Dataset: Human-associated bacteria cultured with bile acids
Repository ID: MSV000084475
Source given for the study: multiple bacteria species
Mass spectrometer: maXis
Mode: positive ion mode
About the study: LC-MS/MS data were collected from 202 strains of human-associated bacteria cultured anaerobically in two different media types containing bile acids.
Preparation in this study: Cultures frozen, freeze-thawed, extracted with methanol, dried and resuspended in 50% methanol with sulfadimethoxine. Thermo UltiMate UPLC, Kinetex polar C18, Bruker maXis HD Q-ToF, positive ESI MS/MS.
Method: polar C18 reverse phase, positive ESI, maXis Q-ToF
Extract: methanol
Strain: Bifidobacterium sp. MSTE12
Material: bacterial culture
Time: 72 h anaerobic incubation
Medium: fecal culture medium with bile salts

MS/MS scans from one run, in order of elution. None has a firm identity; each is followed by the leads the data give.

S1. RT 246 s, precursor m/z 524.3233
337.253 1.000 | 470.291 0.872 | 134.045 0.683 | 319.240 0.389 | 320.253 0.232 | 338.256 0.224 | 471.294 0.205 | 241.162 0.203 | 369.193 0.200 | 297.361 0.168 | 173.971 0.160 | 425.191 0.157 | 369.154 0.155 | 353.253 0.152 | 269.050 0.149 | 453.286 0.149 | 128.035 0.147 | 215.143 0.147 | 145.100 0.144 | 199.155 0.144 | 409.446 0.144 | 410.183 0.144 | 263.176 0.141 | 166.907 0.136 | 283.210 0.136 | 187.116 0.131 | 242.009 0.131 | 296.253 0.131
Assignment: Neutral losses: 3 H2O to 470.291. Composition C28H46NO8+; not identified further.

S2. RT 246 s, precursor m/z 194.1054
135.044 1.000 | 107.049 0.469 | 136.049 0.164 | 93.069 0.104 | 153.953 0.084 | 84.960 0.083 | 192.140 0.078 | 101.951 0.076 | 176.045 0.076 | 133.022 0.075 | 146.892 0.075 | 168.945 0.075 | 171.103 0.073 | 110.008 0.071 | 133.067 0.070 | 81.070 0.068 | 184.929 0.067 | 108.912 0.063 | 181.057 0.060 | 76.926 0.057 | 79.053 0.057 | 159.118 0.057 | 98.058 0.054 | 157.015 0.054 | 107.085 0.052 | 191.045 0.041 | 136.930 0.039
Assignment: Unassigned.

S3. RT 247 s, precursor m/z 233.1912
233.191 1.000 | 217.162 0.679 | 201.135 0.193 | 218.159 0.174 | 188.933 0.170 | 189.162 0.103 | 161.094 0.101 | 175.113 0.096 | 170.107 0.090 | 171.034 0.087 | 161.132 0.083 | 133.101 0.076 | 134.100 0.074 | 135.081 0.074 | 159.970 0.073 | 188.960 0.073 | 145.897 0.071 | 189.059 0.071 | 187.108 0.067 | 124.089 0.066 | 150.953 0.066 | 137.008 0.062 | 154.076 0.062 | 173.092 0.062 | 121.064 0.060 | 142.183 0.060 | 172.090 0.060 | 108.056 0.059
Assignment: Composition C16H25O+; not identified further. A better scan would help confirm this. Much of the strong signal is not assigned to this ion.

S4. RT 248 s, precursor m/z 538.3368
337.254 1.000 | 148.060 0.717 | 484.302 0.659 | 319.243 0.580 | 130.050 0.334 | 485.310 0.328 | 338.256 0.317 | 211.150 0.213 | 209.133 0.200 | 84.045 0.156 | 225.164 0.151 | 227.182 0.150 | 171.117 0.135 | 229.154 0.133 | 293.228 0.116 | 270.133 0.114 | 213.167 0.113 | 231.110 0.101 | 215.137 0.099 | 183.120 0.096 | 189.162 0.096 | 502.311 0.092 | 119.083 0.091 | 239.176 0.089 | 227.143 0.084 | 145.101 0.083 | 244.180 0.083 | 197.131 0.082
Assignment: Composition C29H48NO8+; not identified further.

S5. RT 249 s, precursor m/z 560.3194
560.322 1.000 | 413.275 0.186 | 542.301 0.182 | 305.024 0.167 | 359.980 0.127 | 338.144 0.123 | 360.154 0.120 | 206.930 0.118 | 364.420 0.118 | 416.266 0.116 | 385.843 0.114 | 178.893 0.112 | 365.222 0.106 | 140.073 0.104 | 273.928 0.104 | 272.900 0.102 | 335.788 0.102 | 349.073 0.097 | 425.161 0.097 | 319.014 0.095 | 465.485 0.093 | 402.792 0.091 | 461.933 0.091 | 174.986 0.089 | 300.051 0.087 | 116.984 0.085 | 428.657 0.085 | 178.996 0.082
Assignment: Composition C29H47NNaO8+; not identified further. This ion alone may not settle the call.

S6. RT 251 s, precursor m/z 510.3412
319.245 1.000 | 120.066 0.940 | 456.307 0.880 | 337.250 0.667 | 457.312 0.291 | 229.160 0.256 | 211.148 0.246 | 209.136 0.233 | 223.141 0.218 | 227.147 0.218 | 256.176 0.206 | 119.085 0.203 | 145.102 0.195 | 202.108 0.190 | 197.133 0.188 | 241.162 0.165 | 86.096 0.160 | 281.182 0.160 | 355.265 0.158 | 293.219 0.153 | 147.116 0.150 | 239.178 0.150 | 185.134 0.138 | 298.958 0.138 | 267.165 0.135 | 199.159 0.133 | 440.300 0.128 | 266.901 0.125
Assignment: Composition C28H48NO7+; not identified further.

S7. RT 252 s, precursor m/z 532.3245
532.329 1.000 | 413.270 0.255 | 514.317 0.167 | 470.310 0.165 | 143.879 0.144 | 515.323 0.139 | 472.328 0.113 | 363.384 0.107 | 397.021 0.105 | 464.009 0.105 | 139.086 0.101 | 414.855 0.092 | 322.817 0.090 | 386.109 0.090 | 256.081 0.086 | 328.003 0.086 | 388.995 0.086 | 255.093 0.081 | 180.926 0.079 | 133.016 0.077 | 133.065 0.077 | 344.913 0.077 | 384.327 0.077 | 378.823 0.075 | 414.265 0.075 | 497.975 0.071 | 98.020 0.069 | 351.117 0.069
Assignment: Ranked ion formulas (unconfirmed): C28H47NNaO7+ (39% of fragment height); C30H46NO7+ (39% of fragment height).

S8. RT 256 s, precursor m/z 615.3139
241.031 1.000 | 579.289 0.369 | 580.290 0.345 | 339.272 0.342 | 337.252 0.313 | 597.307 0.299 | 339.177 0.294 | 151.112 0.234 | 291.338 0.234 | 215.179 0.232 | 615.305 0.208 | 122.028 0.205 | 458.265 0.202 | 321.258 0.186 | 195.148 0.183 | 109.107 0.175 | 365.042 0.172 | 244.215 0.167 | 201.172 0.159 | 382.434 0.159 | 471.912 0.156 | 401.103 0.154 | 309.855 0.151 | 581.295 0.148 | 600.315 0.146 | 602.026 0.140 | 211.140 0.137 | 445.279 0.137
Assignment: Ion formula probably C32H48NaO10+.

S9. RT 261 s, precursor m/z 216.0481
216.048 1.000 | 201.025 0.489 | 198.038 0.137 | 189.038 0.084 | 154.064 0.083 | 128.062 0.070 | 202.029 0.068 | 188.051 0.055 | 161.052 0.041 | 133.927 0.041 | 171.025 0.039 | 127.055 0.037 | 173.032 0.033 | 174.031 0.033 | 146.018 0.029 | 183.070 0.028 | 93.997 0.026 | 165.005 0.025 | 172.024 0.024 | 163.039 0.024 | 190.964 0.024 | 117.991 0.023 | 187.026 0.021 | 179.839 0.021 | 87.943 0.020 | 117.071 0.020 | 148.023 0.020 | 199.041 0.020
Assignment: Neutral losses: H2O to 198.038, HCN to 189.038. Likely formula C12H9NOS ([M+H]+, ion C12H10NOS+). A better scan would help confirm this.

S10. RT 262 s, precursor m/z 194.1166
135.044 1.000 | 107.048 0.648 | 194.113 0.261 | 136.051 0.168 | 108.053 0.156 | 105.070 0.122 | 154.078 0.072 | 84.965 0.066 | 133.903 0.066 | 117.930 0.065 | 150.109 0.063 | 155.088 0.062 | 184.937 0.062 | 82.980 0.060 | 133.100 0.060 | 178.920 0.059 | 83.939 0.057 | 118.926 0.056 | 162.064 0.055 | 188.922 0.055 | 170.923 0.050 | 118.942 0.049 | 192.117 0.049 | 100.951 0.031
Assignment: Ion formula probably C11H16NO2+. A better scan would help confirm this.

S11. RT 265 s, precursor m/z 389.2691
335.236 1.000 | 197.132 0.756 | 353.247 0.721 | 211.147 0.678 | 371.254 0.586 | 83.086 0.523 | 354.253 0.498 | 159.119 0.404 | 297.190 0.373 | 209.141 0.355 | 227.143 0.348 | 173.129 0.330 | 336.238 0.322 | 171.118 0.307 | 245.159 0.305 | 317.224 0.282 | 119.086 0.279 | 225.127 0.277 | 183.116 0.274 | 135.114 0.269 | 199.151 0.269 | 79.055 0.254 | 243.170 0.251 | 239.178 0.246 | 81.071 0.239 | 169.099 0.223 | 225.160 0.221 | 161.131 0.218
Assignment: Neutral losses: 2 H2O to 353.247, 3 H2O to 335.236. Composition C24H37O4+; not identified further.

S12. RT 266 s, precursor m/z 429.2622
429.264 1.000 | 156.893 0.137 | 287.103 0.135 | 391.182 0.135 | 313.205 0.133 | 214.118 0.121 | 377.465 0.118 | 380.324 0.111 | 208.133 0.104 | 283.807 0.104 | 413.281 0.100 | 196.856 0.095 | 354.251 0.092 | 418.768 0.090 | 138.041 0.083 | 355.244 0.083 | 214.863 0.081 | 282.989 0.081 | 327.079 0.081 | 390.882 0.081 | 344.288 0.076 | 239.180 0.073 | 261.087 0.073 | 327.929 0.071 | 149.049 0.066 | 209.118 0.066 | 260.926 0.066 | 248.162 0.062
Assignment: Composition C24H38NaO5+; not identified further. A better scan would help confirm this.

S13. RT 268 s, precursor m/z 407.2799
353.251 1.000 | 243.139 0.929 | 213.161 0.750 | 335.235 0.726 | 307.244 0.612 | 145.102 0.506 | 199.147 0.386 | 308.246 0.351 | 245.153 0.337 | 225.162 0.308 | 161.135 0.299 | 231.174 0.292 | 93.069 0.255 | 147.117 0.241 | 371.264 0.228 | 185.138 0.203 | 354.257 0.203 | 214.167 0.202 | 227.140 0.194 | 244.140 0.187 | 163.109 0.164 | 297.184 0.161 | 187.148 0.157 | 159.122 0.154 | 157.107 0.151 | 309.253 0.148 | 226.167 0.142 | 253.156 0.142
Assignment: Composition C24H39O5+; not identified further. A better scan would help confirm this.

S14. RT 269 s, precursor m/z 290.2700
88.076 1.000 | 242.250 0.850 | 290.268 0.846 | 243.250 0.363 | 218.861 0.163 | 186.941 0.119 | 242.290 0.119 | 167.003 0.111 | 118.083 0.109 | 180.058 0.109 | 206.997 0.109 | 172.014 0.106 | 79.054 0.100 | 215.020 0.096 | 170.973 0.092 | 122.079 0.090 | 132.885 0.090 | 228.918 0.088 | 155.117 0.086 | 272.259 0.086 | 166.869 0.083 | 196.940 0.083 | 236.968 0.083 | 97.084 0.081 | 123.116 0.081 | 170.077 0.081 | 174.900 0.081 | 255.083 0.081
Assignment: Ion formula probably C16H36NO3+. A better scan would help confirm this.

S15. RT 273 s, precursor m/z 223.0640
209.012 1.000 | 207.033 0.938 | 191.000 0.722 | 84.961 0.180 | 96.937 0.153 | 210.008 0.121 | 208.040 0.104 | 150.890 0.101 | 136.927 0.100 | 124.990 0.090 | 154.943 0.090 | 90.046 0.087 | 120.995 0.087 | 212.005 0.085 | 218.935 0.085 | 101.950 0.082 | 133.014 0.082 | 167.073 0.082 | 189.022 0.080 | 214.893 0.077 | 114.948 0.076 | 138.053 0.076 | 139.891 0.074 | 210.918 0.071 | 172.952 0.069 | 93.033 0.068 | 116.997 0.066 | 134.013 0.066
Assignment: Ion formula probably C9H19S3+. A better scan would help confirm this. Much of the strong signal is not assigned to this ion.

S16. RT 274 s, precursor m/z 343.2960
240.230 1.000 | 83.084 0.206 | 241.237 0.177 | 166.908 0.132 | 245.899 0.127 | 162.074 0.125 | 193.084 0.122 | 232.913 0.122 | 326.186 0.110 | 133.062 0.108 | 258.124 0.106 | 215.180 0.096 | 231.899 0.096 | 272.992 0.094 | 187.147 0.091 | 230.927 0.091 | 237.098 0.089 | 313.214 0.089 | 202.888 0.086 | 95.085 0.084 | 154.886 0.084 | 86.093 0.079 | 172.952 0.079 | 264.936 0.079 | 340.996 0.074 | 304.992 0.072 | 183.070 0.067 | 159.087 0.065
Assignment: Ion formula probably C19H39N2O3+.

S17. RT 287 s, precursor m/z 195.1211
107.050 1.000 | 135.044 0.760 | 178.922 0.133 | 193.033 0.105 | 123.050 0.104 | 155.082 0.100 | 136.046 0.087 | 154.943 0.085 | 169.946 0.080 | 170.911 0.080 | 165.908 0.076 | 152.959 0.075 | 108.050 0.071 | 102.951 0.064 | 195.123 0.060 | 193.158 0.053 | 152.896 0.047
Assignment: Composition C11H16NO2+; not identified further. What was isolated is the M+1 isotope of that ion.

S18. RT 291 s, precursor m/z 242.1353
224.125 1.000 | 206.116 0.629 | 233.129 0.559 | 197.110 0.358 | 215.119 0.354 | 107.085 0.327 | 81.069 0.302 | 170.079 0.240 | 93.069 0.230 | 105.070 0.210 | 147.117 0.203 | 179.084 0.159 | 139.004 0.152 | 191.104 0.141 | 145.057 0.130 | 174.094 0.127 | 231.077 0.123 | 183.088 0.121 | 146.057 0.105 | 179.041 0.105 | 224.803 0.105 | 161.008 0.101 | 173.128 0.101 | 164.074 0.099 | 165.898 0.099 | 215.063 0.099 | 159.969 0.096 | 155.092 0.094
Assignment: Neutral losses: H2O to 224.125. Low-mass fragments fit 155.092 C6H11N4O+.

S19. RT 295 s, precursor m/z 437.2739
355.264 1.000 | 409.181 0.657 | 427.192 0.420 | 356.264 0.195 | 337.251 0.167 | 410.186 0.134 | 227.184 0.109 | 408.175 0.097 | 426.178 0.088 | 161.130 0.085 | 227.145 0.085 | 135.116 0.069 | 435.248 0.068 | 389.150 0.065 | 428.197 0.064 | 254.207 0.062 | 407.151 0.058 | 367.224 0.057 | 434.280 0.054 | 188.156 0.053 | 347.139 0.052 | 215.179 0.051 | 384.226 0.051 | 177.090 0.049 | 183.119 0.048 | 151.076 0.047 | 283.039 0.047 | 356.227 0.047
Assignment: Ion formula probably C25H41O4S+. A better scan would help confirm this. Much of the strong signal is not assigned to this ion.
